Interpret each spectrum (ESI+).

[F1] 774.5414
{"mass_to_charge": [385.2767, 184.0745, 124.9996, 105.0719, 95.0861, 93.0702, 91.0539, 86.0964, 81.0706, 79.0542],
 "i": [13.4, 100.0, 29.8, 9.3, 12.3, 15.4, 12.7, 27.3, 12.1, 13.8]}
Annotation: Composition C45H77NO7P+; not identified further. Class: Glycerophospholipids. This scan alone may not settle the call. Observed at 6.1 min.
Annotated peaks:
- 79.0542 C6H7+
- 81.0706 C6H9+
- 86.0964 C5H12N+
- 91.0539 C7H7+
- 93.0702 C7H9+
- 95.0861 C7H11+

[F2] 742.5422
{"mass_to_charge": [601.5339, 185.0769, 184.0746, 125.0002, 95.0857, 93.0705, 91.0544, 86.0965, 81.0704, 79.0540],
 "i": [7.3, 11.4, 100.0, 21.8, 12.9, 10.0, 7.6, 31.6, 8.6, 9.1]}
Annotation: Tentative composition C41H77NO8P+. Class: Glycerophospholipids. Observed at 6.1 min.
Annotated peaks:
- 79.0540 C6H7+
- 81.0704 C6H9+
- 86.0965 C5H12N+
- 91.0544 C7H7+
- 93.0705 C7H9+
- 95.0857 C7H11+
- 601.5339 C36H74O4P+

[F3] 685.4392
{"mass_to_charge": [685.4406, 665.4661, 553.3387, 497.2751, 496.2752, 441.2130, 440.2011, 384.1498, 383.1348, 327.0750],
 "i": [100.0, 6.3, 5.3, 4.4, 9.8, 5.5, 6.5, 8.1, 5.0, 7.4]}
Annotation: Likely Tris(2,4-di-tert-butylphenyl)phosphate, CC(C)(C)c1ccc(OP(=O)(Oc2ccc(C(C)(C)C)cc2C(C)(C)C)Oc2ccc(C(C)(C)C)cc2C(C)(C)C)c(C(C)(C)C)c1 (C42H63O4P, [M+Na]+). Observed at 7.0 min.
Structure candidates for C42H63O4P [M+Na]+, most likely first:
- Tris(2,4-di-tert-butylphenyl)phosphate, CC(C)(C)c1ccc(OP(=O)(Oc2ccc(C(C)(C)C)cc2C(C)(C)C)Oc2ccc(C(C)(C)C)cc2C(C)(C)C)c(C(C)(C)C)c1, p=70%
- other, p=30%
Annotated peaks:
- 383.1348 C20H25NaO4P+
- 441.2130 C24H35NaO4P+
- 497.2751 C28H43NaO4P+
- 553.3387 C32H51NaO4P+
- 685.4406 C42H63NaO4P+ precursor

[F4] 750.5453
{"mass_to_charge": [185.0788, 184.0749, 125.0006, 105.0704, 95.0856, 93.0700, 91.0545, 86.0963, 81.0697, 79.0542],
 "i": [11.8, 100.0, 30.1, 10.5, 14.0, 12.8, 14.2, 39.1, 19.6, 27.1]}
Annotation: Tentative composition C43H77NO7P+. Class: Glycerophospholipids. Observed at 6.9 min.
Annotated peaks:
- 79.0542 C6H7+
- 81.0697 C6H9+
- 86.0963 C5H12N+
- 91.0545 C7H7+
- 93.0700 C7H9+
- 95.0856 C7H11+
- 105.0704 C8H9+

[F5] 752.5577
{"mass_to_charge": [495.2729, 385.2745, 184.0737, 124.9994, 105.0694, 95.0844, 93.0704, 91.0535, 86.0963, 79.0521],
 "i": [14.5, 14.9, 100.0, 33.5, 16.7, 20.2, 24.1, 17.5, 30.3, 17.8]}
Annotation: Tentative composition C43H79NO7P+. This scan alone may not settle the call. Observed at 7.1 min.
Annotated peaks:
- 86.0963 C5H12N+
- 91.0535 C7H7+
- 93.0704 C7H9+
- 95.0844 C7H11+
- 105.0694 C8H9+

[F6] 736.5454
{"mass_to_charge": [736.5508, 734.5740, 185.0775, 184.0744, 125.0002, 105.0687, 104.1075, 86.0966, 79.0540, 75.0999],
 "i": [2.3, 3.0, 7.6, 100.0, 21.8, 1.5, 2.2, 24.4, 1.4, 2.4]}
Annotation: A weak lead: PC 31:0;O, C39H78NO9P, [M+H]+. Observed at 7.1 min.
Annotated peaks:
- 86.0966 C5H12N+
- 736.5508 C39H79NO9P+ precursor

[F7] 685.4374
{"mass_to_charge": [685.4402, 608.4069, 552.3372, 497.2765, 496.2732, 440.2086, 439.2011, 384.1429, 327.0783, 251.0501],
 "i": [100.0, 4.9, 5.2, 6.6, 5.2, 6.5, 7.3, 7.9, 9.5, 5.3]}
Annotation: Likely Tris(2,4-di-tert-butylphenyl)phosphate, CC(C)(C)c1ccc(OP(=O)(Oc2ccc(C(C)(C)C)cc2C(C)(C)C)Oc2ccc(C(C)(C)C)cc2C(C)(C)C)c(C(C)(C)C)c1 (C42H63O4P, [M+Na]+). Class: Organic phosphoric acids and derivatives. This ion alone may not settle the call. Observed at 7.0 min.
Annotated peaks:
- 497.2765 C28H43NaO4P+
- 685.4402 C42H63NaO4P+ precursor

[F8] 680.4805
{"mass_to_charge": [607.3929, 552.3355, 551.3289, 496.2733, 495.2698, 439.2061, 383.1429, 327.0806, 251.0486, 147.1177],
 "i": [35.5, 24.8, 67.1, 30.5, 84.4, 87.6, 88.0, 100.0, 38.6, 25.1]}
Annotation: Tentative composition C42H67NO4P+. Class: Organic phosphoric acids and derivatives. Observed at 7.0 min.
Annotated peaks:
- 147.1177 C11H15+
- 383.1429 C22H24O4P+
- 439.2061 C26H32O4P+
- 495.2698 C30H40O4P+
- 551.3289 C34H48O4P+
- 607.3929 C38H56O4P+ loss of C4H11N

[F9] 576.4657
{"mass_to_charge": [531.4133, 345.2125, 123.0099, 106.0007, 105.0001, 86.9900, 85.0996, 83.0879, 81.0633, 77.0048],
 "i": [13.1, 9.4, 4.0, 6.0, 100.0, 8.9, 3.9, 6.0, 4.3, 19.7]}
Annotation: Likely formula C32H62O5S ([M+NH4]+, ion C32H66NO5S+). Observed at 5.6 min.
Annotated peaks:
- 77.0048 C2H5OS+
- 86.9900 C3H3OS+
- 105.0001 C3H5O2S+

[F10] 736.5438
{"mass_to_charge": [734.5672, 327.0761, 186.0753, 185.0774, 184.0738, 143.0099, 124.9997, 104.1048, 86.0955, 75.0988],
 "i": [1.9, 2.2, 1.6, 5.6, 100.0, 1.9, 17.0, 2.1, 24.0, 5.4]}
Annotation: A weak lead: PC 31:0;O, C39H78NO9P, [M+H]+. Observed at 7.0 min.
Annotated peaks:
- 86.0955 C5H12N+

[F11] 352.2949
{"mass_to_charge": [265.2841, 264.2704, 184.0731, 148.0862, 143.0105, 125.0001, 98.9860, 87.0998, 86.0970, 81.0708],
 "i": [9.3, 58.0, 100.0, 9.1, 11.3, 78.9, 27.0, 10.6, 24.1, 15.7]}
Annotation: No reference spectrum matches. No formula scored well. By mass alone: 86.0970 C5H12N+, 81.0708 C6H9+. Observed at 5.1 min.

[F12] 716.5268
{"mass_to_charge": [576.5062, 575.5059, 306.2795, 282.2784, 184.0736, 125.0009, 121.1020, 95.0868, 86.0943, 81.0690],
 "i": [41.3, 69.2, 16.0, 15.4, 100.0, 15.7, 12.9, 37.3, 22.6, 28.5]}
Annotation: Tentative composition C39H75NO8P+. Class: Glycerophospholipids. This scan alone may not settle the call. Observed at 5.9 min.
Annotated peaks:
- 81.0690 C6H9+
- 95.0868 C7H11+
- 121.1020 C9H13+
- 282.2784 C18H36NO+
- 306.2795 C20H36NO+
- 575.5059 C37H67O4+
- 576.5062 C33H71NO4P+

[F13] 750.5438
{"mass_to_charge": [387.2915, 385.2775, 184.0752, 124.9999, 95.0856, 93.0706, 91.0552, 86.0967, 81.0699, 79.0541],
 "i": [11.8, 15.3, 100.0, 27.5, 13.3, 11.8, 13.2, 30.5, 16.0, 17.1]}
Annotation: Tentative composition C43H77NO7P+. Class: Glycerophospholipids. Observed at 7.0 min.
Annotated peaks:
- 79.0541 C6H7+
- 81.0699 C6H9+
- 86.0967 C5H12N+
- 91.0552 C7H7+
- 93.0706 C7H9+
- 95.0856 C7H11+
- 387.2915 C25H39O3+

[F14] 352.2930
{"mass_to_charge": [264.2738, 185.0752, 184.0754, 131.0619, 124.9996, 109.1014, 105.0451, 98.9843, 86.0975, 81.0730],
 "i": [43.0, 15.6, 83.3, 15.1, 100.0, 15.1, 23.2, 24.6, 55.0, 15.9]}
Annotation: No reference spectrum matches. No formula scored well. By mass alone: 109.1014 C8H13+, 86.0975 C5H12N+. Observed at 5.1 min.

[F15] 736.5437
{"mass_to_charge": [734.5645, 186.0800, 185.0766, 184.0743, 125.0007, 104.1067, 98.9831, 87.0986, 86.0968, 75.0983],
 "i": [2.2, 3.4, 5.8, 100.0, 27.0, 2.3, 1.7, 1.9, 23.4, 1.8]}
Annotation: A weak lead: PC 31:0;O, C39H78NO9P, [M+H]+. Observed at 7.1 min.
Annotated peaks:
- 86.0968 C5H12N+

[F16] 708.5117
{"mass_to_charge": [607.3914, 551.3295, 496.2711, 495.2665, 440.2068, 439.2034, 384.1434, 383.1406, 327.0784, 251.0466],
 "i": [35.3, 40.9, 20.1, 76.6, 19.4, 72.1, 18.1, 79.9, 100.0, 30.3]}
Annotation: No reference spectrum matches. No formula scored well. Observed at 7.1 min.

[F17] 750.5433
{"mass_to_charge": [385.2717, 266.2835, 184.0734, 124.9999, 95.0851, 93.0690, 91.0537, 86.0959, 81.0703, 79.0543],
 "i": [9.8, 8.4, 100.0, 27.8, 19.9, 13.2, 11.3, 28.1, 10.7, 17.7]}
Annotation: Tentative composition C43H77NO7P+. Class: Glycerophospholipids. Observed at 7.2 min.
Annotated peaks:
- 79.0543 C6H7+
- 81.0703 C6H9+
- 86.0959 C5H12N+
- 91.0537 C7H7+
- 93.0690 C7H9+
- 95.0851 C7H11+
- 266.2835 C18H36N+

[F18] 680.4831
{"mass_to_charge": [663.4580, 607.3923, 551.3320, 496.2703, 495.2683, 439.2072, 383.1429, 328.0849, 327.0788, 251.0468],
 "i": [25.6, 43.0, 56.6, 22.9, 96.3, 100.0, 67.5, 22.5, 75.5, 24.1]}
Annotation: Likely Tris(2,4-di-tert-butylphenyl)phosphate, CC(C)(C)c1ccc(OP(=O)(Oc2ccc(C(C)(C)C)cc2C(C)(C)C)Oc2ccc(C(C)(C)C)cc2C(C)(C)C)c(C(C)(C)C)c1 (C42H63O4P, [M+NH4]+). Class: Organic phosphoric acids and derivatives. Observed at 7.0 min.
Structure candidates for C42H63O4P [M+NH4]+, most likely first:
- Tris(2,4-di-tert-butylphenyl)phosphate, CC(C)(C)c1ccc(OP(=O)(Oc2ccc(C(C)(C)C)cc2C(C)(C)C)Oc2ccc(C(C)(C)C)cc2C(C)(C)C)c(C(C)(C)C)c1, p=71%
- other, p=29%
Annotated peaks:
- 383.1429 C22H24O4P+
- 439.2072 C26H32O4P+
- 495.2683 C30H40O4P+
- 551.3320 C34H48O4P+
- 607.3923 C38H56O4P+ loss of C4H11N
- 663.4580 C42H64O4P+ loss of NH3

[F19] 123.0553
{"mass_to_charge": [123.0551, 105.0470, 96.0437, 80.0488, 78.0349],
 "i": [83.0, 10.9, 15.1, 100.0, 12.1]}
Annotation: Likely Nicotinamide, NC(=O)c1cccnc1 (C6H6N2O, [M+H]+). Class: Pyridines and derivatives. Observed at 6.8 min.
Structure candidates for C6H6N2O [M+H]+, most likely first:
- Nicotinamide, NC(=O)c1cccnc1, p=90%
- other, p=10%
Annotated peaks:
- 78.0349 C5H4N+ loss of CH3NO
- 80.0488 C5H6N+ loss of HNCO
- 96.0437 C5H6NO+ loss of HCN
- 123.0551 C6H7N2O+ precursor

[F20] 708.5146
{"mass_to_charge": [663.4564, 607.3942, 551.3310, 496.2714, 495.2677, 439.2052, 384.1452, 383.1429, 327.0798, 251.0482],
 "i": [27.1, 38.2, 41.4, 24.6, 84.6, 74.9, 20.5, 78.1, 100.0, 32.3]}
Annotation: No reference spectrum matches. No formula scored well. Precursor loses C2H7N to 663.4564. Observed at 7.0 min.

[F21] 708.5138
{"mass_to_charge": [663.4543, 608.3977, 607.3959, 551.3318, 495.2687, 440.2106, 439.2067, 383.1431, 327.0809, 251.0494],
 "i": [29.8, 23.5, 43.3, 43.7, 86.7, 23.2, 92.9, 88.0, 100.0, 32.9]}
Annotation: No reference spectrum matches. No formula scored well. Precursor loses C2H7N to 663.4543. Observed at 7.0 min.

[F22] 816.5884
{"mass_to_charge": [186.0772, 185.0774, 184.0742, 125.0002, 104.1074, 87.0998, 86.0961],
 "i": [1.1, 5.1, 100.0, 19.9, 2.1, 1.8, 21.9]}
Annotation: Tentative composition C46H84NNaO7P+. Class: Glycerophospholipids. Observed at 5.7 min.
Annotated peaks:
- 86.0961 C5H12N+

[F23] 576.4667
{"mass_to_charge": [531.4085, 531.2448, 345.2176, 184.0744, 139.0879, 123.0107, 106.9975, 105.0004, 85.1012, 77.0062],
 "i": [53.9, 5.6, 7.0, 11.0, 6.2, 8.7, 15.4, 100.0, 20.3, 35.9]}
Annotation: Tentative composition C32H66NO5S+. Observed at 5.6 min.
Structure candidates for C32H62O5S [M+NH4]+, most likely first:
- CCCCCCCCCCCCCCOC(=O)CCS(=O)CCC(=O)OCCCCCCCCCCCC (in silico), p=10%
- other, p=90%
Annotated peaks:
- 77.0062 C2H5OS+
- 85.1012 C6H13+
- 105.0004 C3H5O2S+
- 106.9975 C2H3O5+
- 123.0107 C3H7O3S+
- 531.4085 C30H59O5S+ loss of C2H7N

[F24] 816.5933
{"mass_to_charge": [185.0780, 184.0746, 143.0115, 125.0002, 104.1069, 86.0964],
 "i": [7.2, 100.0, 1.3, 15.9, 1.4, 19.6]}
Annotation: Tentative composition C46H84NNaO7P+. Class: Glycerophospholipids. Observed at 5.6 min.
Annotated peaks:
- 86.0964 C5H12N+

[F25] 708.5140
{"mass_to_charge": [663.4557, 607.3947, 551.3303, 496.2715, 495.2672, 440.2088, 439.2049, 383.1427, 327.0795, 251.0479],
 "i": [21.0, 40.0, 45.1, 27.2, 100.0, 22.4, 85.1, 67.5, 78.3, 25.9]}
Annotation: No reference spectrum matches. No formula scored well. Precursor loses C2H7N to 663.4557. Observed at 7.1 min.

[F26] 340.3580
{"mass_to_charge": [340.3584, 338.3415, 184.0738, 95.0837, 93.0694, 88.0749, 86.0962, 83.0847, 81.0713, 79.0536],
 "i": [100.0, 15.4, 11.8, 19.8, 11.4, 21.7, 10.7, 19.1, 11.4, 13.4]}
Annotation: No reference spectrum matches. No formula scored well. By mass alone: 88.0749 C4H10NO+, 86.0962 C5H12N+, 83.0847 C6H11+, 81.0713 C6H9+. Observed at 5.2 min.

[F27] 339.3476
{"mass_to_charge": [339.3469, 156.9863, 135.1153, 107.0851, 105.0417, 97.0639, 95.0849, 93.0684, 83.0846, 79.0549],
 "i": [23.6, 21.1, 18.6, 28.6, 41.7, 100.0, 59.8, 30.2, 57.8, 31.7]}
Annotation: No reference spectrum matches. No formula scored well. By mass alone: 83.0846 C6H11+, 79.0549 C6H7+. Observed at 5.4 min.

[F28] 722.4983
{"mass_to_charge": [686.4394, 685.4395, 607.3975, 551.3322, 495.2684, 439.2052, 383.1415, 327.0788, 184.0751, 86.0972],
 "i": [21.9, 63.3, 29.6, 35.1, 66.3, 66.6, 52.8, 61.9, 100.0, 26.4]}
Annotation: Probably PC 29:1;O2, C37H72NO10P, as [M+H]+. Observed at 7.0 min.
Annotated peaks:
- 86.0972 C5H12N+
- 439.2052 C19H36O9P+
- 495.2684 C23H44O9P+
- 551.3322 C27H52O9P+
- 607.3975 C31H60O9P+

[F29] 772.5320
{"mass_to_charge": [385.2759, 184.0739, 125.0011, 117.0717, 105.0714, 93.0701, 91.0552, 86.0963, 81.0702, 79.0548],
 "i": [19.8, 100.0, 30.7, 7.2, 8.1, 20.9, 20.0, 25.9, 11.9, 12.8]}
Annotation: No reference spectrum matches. No formula scored well. By mass alone: 93.0701 C7H9+, 91.0552 C7H7+, 86.0963 C5H12N+, 81.0702 C6H9+, 79.0548 C6H7+. Commonly read as 91.0552 (benzyl or tropylium), though other structures fit. Observed at 5.4 min.

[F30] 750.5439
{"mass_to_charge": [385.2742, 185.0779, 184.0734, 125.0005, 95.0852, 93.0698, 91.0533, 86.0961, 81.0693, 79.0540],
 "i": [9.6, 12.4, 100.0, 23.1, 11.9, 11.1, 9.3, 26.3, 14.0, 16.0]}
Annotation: Tentative composition C43H77NO7P+. Class: Glycerophospholipids. Observed at 6.8 min.
Annotated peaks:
- 79.0540 C6H7+
- 81.0693 C6H9+
- 86.0961 C5H12N+
- 91.0533 C7H7+
- 93.0698 C7H9+
- 95.0852 C7H11+

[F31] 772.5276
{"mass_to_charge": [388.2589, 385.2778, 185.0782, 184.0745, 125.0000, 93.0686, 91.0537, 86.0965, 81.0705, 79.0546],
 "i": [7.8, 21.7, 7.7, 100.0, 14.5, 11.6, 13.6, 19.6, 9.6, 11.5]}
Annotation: Tentative composition C45H75NO7P+. This ion alone may not settle the call. Observed at 5.4 min.
Annotated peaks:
- 79.0546 C6H7+
- 81.0705 C6H9+
- 86.0965 C5H12N+
- 91.0537 C7H7+
- 93.0686 C7H9+
- 388.2589 C20H39NO4P+

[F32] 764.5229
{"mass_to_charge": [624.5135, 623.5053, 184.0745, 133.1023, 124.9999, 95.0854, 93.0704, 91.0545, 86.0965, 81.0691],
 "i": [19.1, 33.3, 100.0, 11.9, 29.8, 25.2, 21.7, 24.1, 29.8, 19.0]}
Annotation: Tentative composition C43H75NO8P+. Class: Glycerophospholipids. Observed at 5.4 min.
Annotated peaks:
- 81.0691 C6H9+
- 86.0965 C5H12N+
- 91.0545 C7H7+
- 93.0704 C7H9+
- 95.0854 C7H11+
- 133.1023 C10H13+
- 623.5053 C41H67O4+
- 624.5135 C37H71NO4P+

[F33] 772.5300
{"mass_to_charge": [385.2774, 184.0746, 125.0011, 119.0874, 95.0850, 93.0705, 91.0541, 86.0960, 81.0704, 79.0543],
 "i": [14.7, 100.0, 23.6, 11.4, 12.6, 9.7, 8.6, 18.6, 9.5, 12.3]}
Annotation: Tentative composition C45H75NO7P+. This ion alone may not settle the call. Observed at 5.4 min.
Annotated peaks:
- 79.0543 C6H7+
- 81.0704 C6H9+
- 86.0960 C5H12N+
- 91.0541 C7H7+
- 93.0705 C7H9+
- 95.0850 C7H11+

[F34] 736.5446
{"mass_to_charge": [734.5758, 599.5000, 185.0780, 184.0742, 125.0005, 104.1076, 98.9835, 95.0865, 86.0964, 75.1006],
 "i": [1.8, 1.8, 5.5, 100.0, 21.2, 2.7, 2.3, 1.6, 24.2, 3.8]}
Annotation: A weak lead: PC 31:0;O, C39H78NO9P, [M+H]+. Observed at 7.1 min.
Annotated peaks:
- 86.0964 C5H12N+

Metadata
Source: Mus musculus
Acquired on: maXis
Material: heart tissue
Health: uninfected control
Dataset: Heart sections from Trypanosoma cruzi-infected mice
